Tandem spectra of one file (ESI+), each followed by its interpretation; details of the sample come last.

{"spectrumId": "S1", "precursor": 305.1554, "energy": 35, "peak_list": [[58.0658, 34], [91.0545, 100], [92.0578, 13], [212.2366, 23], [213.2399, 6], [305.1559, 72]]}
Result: [M+Na]+ of C12H26O7, probably Hexaethylene glycol, OCCOCCOCCOCCOCCOCCO. Likely class: Organooxygen compounds. This ion alone may not settle the call. (p = 0.79). RT 0.6 min.
Peaks:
  91.0545 C7H7+
  305.1559 C12H26NaO7+ (precursor)

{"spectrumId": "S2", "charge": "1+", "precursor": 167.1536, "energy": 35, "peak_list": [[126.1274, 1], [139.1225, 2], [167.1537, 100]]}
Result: The ion is C10H19N2+. A better scan would help confirm this. (p = 0.98). RT 1.5 min.
Peaks:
  126.1274 C8H16N+ (C2H3N lost)
  139.1225 C8H15N2+ (C2H4 lost)
  167.1537 C10H19N2+ (precursor)

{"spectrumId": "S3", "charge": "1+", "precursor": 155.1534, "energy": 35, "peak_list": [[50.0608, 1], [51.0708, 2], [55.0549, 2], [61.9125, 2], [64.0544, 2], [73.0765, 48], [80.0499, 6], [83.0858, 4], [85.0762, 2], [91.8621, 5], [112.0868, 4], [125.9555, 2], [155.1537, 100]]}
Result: Tentative composition C9H19N2+. (p = 0.88). RT 0.3 min.
Peaks:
  55.0549 C4H7+
  73.0765 C3H9N2+ (C6H10 lost)
  80.0499 C5H6N+ (C4H13N lost)
  83.0858 C6H11+ (C3H8N2 lost)
  85.0762 C4H9N2+ (C5H10 lost)
  155.1537 C9H19N2+ (precursor)

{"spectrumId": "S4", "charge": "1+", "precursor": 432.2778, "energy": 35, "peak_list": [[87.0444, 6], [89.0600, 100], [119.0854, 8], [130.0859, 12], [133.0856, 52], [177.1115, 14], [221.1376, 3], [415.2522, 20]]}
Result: [M+NH4]+ of C18H38O10, probably Nonaethylene glycol, OCCOCCOCCOCCOCCOCCOCCOCCOCCO. Likely class: Organooxygen compounds. (p = 0.76). RT 1.6 min.
Candidates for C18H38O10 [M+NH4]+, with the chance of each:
  Nonaethylene glycol, OCCOCCOCCOCCOCCOCCOCCOCCOCCO (0.76)
  none of these (0.24)
Peaks:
  87.0444 C4H7O2+
  89.0600 C4H9O2+ (piece *CCOCCO)
  119.0854 C9H11+
  133.0856 C6H13O3+ (piece *CCOCCOCCO)
  177.1115 C8H17O4+ (piece *CCOCCOCCOCCO)

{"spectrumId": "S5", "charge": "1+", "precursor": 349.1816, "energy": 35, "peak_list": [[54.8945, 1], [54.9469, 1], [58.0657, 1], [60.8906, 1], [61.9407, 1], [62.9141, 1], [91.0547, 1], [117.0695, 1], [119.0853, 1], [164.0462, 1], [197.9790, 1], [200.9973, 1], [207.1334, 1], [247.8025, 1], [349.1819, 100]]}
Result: The ion is C14H30NaO8+. This ion alone may not settle the call. RT 1.3 min.

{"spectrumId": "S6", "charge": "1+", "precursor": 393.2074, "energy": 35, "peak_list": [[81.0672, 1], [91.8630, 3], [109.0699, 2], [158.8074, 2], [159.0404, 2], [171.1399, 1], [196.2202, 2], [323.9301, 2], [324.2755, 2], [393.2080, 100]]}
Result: The ion is C16H34NaO9+. This ion alone may not settle the call. RT 0.6 min.

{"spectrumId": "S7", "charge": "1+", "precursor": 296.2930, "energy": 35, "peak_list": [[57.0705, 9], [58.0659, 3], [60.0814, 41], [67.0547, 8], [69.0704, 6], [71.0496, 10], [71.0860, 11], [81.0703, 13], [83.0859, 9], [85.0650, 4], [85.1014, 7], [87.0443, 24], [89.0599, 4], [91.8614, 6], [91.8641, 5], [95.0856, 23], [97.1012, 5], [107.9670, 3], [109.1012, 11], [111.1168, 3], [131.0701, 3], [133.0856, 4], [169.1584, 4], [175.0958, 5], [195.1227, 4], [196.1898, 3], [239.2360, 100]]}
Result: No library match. No formula scored well. By mass alone: 109.1012 C8H13+, 95.0856 C7H11+, 87.0443 C4H7O2+, 85.1014 C6H13+, 83.0859 C6H11+, 81.0703 C6H9+. RT 0.5 min.

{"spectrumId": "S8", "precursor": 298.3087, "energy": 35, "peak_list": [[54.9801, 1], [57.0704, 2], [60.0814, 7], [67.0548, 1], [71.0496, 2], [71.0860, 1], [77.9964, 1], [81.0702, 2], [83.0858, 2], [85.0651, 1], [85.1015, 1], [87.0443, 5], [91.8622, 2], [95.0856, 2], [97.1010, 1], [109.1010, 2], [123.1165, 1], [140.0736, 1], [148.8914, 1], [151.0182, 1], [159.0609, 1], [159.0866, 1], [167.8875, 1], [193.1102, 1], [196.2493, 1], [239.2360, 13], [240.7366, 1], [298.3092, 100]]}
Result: C19H40NO+; most likely C19H40NO as [M]+. No structure assigned. (p = 0.74). RT 0.3 min.
Candidates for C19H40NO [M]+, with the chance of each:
  CCCCCCCCCCCCC(=O)CCC[N+](C)(C)C (in silico) (0.15)
  trimethyl(5-oxohexadecyl)azanium, CCCCCCCCCCCC(=O)CCCC[N+](C)(C)C (0.05)
  none of these (0.80)
Peaks:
  57.0704 C4H9+
  60.0814 C3H10N+
  67.0548 C5H7+
  71.0496 C4H7O+
  71.0860 C5H11+
  81.0702 C6H9+
  83.0858 C6H11+
  85.0651 C5H9O+
  85.1015 C6H13+
  95.0856 C7H11+
  97.1010 C7H13+
  109.1010 C8H13+
  123.1165 C9H15+
  239.2360 C16H31O+ (C3H9N lost)
  298.3092 C19H40NO+ (precursor)

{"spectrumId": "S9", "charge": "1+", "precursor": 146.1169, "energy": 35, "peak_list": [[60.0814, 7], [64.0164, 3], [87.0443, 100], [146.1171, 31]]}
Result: [M]+ of C7H16NO2; a weak lead is Acetylcholine, CC(=O)OCC[N+](C)(C)C or something close to it. Likely class: Organonitrogen compounds. (p = 0.53). RT 0.8 min.
Candidates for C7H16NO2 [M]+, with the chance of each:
  Acetylcholine, CC(=O)OCC[N+](C)(C)C (0.36)
  Deoxycarnitine, C[N+](C)(C)CCCC(=O)O (0.05)
  none of these (0.59)
Peaks:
  60.0814 C3H10N+ (C4H6O2 lost)
  87.0443 C4H7O2+ (C3H9N lost)
  146.1171 C7H16NO2+ (precursor)

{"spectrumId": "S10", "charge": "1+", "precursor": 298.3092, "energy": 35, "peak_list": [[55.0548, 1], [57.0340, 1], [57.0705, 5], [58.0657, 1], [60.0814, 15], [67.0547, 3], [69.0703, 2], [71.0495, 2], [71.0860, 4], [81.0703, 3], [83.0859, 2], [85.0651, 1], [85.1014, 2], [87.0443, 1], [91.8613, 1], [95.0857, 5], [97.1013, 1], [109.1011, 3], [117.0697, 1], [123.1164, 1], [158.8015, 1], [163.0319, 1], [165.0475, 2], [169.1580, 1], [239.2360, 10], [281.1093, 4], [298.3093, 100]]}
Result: C19H40NO+; most likely C19H40NO as [M]+. No structure assigned. (p = 0.75). RT 1.0 min.
Candidates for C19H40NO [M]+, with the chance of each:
  CCCCCCCCCCCCC(=O)CCC[N+](C)(C)C (in silico) (0.15)
  trimethyl(5-oxohexadecyl)azanium, CCCCCCCCCCCC(=O)CCCC[N+](C)(C)C (0.05)
  none of these (0.80)
Peaks:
  55.0548 C4H7+
  57.0705 C4H9+
  58.0657 C3H8N+
  60.0814 C3H10N+
  67.0547 C5H7+
  69.0703 C5H9+
  71.0495 C4H7O+
  71.0860 C5H11+
  81.0703 C6H9+
  83.0859 C6H11+
  85.0651 C5H9O+
  85.1014 C6H13+
  95.0857 C7H11+
  97.1013 C7H13+
  109.1011 C8H13+
  123.1164 C9H15+
  169.1580 C11H21O+
  239.2360 C16H31O+ (C3H9N lost)
  298.3093 C19H40NO+ (precursor)

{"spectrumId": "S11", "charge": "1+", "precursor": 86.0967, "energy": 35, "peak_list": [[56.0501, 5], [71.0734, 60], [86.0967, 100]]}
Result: Tentative composition C5H12N+. (p = 0.84). RT 0.8 min.
Candidates, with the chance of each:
  n,n,n-trimethylethenaminium, C=C[N+](C)(C)C as [M]+ (0.17)
  diethyl(methanidylidene)azanium, [CH-]=[N+](CC)CC as [M+H]+ (0.07)
  N-ethenyl-N-methylethanamine, C=CN(C)CC as [M+H]+ (0.03)
  none of these (0.73)
Peaks:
  56.0501 C3H6N+ (C2H6 lost)
  86.0967 C5H12N+ (precursor)

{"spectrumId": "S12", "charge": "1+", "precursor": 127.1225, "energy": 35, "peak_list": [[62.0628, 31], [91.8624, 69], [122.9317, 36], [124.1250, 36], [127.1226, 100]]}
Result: Tentative composition C7H15N2+. Much of the strong signal is not assigned to this ion. RT 0.3 min.

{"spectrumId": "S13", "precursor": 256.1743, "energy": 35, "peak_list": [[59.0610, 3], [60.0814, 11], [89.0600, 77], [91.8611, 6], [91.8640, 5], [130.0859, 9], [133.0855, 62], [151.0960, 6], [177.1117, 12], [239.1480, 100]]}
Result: [M+NH4]+ of C10H22O6; best candidate, uncertain: pentaethylene glycol, OCCOCCOCCOCCOCCO. Likely class: Organooxygen compounds. (p = 0.54) The spectrum may be mixed. RT 1.5 min.
Candidates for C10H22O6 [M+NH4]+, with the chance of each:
  pentaethylene glycol, OCCOCCOCCOCCOCCO (0.54)
  none of these (0.46)
Peaks:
  89.0600 C4H9O2+
  133.0855 C6H13O3+
  151.0960 C6H15O4+
  177.1117 C8H17O4+ (C2H9NO2 lost)
  239.1480 C10H23O6+ (NH3 lost)

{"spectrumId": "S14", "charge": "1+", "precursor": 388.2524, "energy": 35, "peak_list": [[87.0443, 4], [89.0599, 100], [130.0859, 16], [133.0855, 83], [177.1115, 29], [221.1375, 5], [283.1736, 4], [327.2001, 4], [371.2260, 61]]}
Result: [M+NH4]+ of C16H34O9; best candidate, uncertain: Octaethylene glycol, OCCOCCOCCOCCOCCOCCOCCOCCO. Likely class: Organooxygen compounds. (p = 0.68). RT 1.6 min.
Candidates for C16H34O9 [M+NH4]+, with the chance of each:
  Octaethylene glycol, OCCOCCOCCOCCOCCOCCOCCOCCO (0.68)
  none of these (0.32)
Peaks:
  87.0443 C4H7O2+
  89.0599 C4H9O2+
  133.0855 C6H13O3+
  177.1115 C8H17O4+
  327.2001 C14H31O8+ (C2H7NO lost)

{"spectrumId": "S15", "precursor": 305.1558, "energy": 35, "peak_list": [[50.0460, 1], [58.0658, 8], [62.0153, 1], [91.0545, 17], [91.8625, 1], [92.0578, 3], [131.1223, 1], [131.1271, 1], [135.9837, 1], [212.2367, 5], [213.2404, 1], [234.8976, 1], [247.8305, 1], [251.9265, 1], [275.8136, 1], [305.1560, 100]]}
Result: [M+Na]+ of C12H26O7, probably Hexaethylene glycol, OCCOCCOCCOCCOCCOCCO. This ion alone may not settle the call. (p = 0.85). RT 1.4 min.
Peaks:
  91.0545 C7H7+
  305.1560 C12H26NaO7+ (precursor)

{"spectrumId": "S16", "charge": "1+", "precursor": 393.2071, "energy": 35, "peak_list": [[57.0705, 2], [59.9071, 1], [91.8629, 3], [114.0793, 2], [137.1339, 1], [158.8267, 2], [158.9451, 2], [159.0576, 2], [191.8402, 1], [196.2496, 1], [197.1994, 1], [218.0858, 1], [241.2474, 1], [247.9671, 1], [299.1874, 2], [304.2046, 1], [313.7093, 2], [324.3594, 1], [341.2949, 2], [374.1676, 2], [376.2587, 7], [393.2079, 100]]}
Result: Tentative composition C16H34NaO9+. This ion alone may not settle the call. RT 1.7 min.

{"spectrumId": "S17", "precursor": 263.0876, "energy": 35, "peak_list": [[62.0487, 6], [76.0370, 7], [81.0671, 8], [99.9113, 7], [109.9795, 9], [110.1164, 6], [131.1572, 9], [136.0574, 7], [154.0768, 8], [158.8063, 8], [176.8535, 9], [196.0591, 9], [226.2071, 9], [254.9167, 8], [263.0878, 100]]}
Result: Tentative composition C18H15S+. A better scan would help confirm this. RT 0.6 min.

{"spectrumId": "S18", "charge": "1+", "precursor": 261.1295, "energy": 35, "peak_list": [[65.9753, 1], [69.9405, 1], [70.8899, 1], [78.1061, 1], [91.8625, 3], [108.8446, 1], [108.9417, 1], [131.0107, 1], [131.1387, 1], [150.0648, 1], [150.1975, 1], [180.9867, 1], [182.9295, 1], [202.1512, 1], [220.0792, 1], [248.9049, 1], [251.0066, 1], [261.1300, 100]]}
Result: The ion is C10H22NaO6+. This ion alone may not settle the call. RT 1.4 min.

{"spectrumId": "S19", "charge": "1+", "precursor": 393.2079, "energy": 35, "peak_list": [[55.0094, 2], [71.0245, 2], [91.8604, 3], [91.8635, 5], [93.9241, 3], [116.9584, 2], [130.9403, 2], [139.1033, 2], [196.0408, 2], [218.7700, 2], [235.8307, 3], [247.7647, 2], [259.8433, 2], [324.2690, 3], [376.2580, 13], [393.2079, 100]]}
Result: The ion is C16H34NaO9+. This ion alone may not settle the call. RT 1.3 min.

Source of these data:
Instrument: Thermo Q Exactive Orbitrap
Method: HILIC, positive ion mode
Run type: pooled QC
Sample metadata: chromatography: HILIC; Thermo Accucore Amide HILIC (150 x 2.1mm, 2.6um); material: Eye tissue; sample source: Tectum
Data set: Metabolomic analysis of Axon Regeneration in Xenopus laevis Tectum
